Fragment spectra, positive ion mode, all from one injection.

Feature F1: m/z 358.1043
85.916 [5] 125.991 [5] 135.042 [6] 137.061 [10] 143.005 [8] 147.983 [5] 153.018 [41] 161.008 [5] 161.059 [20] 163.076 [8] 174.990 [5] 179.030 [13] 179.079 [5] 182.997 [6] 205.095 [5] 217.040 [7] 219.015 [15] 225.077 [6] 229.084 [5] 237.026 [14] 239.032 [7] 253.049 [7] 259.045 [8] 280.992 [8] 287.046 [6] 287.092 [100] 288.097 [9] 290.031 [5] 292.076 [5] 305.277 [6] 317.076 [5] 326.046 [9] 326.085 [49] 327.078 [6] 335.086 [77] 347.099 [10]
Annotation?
Reads as metal adduct ion. Estimated probability 0.55. RT 210 s.

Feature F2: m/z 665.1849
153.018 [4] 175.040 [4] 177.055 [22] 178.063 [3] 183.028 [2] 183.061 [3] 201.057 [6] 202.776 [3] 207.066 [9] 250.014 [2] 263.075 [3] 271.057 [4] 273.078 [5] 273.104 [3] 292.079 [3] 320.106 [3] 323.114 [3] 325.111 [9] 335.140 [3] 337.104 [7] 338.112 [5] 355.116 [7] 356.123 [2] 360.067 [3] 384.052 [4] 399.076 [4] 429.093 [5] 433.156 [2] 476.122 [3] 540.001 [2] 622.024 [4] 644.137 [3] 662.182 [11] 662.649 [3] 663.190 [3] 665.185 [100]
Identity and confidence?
Best ion formula, uncertain: C32H34NaO14+. Another ion of the same compound would help confirm this. Estimated probability 0.68. RT 202 s.
Peak formulas, by exact mass: 665.185 precursor; 429.093 C23H18NaO7+; 399.076 C13H19O14+; 384.052 C12H16O14+•; 356.123 C18H21NaO6+•; 355.116 C18H20NaO6+; 338.112 C18H19NaO5+•; 337.104 C18H18NaO5+; 335.140 C23H20NaO+; 325.111 C10H22NaO10+; 292.079 C11H16O9+•; 271.057 C13H12NaO5+; 207.066 C11H11O4+; 177.055 C10H9O3+; 153.018 C7H5O4+

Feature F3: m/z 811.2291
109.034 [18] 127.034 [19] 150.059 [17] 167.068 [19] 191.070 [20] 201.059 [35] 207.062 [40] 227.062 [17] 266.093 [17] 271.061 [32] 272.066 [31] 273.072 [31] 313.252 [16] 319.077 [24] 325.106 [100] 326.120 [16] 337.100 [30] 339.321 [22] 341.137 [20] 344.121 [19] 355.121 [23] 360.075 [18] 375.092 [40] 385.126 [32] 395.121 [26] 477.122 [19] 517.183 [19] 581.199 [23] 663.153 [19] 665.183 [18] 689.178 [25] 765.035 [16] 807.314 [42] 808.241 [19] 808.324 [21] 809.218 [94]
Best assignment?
Ion formula C36H43O21+; adduct and structure open. This scan alone may not settle the call. RT 208 s.

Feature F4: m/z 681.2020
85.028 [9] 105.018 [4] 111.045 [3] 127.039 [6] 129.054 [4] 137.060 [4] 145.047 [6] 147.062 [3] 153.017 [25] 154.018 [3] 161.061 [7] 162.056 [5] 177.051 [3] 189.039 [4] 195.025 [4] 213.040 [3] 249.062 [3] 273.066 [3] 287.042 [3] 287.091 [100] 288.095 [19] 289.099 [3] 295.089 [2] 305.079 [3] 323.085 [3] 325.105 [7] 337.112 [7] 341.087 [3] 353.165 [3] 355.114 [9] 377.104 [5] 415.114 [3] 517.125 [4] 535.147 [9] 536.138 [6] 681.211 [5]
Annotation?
Best ion formula, uncertain: C31H37O17+. This scan alone may not settle the call. Estimated probability 0.81. RT 233 s.
Peak formulas, by exact mass: 337.112 C13H21O10+; 287.091 C16H15O5+; 153.017 C7H5O4+; 137.060 C8H9O2+; 129.054 C6H9O3+; 127.039 C6H7O3+; 105.018 C3H5O4+; 85.028 C4H5O2+

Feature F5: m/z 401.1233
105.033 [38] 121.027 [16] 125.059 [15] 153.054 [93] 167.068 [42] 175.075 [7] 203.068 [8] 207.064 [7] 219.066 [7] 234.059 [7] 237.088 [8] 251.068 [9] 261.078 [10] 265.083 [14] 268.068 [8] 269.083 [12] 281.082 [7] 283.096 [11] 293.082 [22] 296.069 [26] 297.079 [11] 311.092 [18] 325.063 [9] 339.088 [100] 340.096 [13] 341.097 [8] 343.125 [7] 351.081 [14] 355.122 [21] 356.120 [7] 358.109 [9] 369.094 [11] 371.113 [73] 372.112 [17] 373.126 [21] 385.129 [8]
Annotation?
Best ion formula, uncertain: C21H21O8+. RT 219 s.

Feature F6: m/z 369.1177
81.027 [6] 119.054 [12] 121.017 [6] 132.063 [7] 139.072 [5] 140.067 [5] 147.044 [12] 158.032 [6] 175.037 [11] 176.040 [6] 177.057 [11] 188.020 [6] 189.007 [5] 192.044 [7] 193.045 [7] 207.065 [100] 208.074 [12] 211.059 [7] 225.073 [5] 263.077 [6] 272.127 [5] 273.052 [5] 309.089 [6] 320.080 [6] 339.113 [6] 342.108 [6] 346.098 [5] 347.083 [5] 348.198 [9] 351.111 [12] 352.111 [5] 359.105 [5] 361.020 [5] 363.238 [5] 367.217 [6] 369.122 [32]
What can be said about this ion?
Likely formula C17H20O9 ([M+H]+, ion C17H21O9+). Estimated probability 0.82. RT 204 s.
Peak formulas, by exact mass: 369.122 precursor; 211.059 C10H11O5+; 207.065 C11H11O4+; 147.044 C9H7O2+

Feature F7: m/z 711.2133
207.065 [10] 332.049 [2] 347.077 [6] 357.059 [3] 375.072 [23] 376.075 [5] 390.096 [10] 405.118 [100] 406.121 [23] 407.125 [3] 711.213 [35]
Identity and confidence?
Likely formula C32H38O18 ([M+H]+, ion C32H39O18+). Estimated probability 0.86. RT 223 s.
Peak formulas, by exact mass: 711.213 precursor; 405.118 C20H21O9+; 375.072 C18H15O9+; 347.077 C17H15O8+; 207.065 C11H11O4+

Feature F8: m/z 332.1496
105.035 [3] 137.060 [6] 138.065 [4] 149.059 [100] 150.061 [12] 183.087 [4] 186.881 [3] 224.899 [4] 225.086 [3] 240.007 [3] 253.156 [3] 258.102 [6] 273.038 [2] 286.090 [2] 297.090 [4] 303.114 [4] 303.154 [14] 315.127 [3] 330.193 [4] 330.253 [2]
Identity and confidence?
Best ion formula, uncertain: C18H22NO5+. This scan alone may not settle the call. Estimated probability 0.79. RT 227 s.
Peak formulas, by exact mass: 149.059 C9H9O2+; 137.060 C8H9O2+

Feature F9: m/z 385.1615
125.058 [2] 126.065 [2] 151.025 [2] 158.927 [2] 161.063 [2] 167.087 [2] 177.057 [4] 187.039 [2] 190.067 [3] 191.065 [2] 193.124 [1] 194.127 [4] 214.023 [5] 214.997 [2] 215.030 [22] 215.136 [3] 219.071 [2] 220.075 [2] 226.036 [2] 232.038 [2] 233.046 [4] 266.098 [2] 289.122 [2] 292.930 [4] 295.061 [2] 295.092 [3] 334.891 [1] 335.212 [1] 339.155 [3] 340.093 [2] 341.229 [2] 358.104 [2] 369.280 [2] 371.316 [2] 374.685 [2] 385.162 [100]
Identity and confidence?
Likely formula C20H26O6 ([M+Na]+, ion C20H26NaO6+). Estimated probability 0.76. RT 245 s.
Peak formulas, by exact mass: 385.162 precursor; 289.122 C20H17O2+ (loss of H9NaO4); 215.030 C10H8NaO4+; 214.023 C10H7NaO4+•; 187.039 C11H7O3+

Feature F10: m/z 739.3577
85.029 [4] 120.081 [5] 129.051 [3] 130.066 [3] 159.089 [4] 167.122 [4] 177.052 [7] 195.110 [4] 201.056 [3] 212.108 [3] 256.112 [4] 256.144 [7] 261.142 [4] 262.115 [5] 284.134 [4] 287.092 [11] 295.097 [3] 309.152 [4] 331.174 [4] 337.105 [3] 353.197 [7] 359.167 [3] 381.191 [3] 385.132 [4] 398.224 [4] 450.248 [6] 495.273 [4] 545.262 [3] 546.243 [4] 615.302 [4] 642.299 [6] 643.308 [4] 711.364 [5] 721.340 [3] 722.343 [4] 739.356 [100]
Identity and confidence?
Best ion formula, uncertain: C39H47N8O7+. This scan alone may not settle the call. Estimated probability 0.73. RT 234 s.
Peak formulas, by exact mass: 739.356 precursor; 615.302 C32H39N8O5+; 546.243 C37H30N4O+•; 495.273 C30H39O6+; 359.167 C13H23N6O6+; 353.197 C20H25N4O2+; 337.105 C18H15N3O4+•; 331.174 C16H27O7+; 309.152 C9H21N6O6+; 262.115 C8H16N5O5+; 256.144 C15H18N3O+; 256.112 C19H14N+; 177.052 C6H5N6O+; 120.081 C8H10N+; 85.029 C4H5O2+

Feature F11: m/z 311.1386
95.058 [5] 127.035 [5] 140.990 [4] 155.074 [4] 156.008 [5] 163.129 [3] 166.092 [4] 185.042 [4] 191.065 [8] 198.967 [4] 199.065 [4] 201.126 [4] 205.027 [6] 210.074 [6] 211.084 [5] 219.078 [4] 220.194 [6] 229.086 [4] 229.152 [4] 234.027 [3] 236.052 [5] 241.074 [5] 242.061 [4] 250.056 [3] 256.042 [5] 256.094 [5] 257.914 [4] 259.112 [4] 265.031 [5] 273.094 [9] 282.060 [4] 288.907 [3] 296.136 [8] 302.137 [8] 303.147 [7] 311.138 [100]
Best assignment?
Best ion formula, uncertain: C18H19N2O3+. This scan alone may not settle the call. RT 226 s.

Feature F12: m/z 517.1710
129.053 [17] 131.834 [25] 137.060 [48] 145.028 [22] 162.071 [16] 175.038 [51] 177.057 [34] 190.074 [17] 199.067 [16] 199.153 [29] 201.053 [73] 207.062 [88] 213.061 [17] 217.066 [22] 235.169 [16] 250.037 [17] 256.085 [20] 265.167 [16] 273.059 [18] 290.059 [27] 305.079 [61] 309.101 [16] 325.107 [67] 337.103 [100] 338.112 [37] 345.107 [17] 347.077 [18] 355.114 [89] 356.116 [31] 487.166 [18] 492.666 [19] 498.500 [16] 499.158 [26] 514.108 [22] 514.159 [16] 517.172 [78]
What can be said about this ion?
Best ion formula, uncertain: C26H29O11+. RT 202 s.

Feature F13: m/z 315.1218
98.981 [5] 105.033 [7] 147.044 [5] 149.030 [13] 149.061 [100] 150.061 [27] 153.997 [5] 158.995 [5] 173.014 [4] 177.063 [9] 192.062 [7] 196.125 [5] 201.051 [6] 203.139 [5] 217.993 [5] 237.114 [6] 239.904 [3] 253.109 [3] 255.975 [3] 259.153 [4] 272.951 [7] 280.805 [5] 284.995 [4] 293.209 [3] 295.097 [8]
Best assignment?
Best ion formula, uncertain: C18H19O5+. This scan alone may not settle the call. Some main peaks are unassigned, so the spectrum may be mixed. RT 214 s.

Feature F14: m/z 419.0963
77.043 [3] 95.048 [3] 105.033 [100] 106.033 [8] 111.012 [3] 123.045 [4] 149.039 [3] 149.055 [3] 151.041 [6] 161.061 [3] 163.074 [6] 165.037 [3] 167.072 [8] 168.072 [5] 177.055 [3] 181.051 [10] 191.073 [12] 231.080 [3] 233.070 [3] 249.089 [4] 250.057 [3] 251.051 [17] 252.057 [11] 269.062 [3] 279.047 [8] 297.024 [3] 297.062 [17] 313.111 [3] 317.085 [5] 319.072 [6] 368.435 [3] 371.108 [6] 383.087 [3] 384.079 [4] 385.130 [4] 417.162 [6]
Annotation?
Best ion formula, uncertain: C20H19O10+. This scan alone may not settle the call. Estimated probability 0.83. RT 210 s.
Peak formulas, by exact mass: 105.033 C7H5O+

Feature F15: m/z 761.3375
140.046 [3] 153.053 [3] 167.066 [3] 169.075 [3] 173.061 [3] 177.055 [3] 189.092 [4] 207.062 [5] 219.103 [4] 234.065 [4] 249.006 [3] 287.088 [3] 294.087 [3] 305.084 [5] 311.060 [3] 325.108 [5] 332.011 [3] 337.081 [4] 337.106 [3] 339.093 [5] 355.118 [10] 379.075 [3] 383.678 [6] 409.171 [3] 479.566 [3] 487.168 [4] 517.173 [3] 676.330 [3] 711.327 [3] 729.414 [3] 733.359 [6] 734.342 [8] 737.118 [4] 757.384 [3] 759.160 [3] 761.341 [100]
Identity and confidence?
Best ion formula, uncertain: C39H46N8NaO7+. Another ion of the same compound would help confirm this. Estimated probability 0.70. RT 235 s.
Peak formulas, by exact mass: 761.341 precursor; 676.330 C34H44N8O7+•; 332.011 C9H5N6NaO7+•; 325.108 C20H13N4O+; 305.084 C8H13N6O7+; 294.087 C16H12N3O3+; 177.055 C10H9O3+; 140.046 C5H6N3O2+

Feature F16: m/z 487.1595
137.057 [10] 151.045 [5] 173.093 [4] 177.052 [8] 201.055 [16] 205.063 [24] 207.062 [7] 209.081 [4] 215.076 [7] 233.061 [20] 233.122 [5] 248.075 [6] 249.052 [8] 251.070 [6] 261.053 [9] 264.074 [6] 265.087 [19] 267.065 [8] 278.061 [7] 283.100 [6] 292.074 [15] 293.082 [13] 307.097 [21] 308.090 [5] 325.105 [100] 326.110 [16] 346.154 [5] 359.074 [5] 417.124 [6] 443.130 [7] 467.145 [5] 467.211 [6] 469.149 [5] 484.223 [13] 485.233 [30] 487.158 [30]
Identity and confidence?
Ion formula C25H27O10+; adduct and structure open. RT 212 s.

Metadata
Sample origin: Citrus sinensis
MS platform: maXis 4G
Preparation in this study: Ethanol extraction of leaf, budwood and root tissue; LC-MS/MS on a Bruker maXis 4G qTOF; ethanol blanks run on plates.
Setting: orchard grove
Health: Non-Survivor
Genotype: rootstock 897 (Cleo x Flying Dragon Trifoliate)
Extract: ethanol
Strain: Ruby Red scion
Material: Budwood
Disease rating: 1
Project: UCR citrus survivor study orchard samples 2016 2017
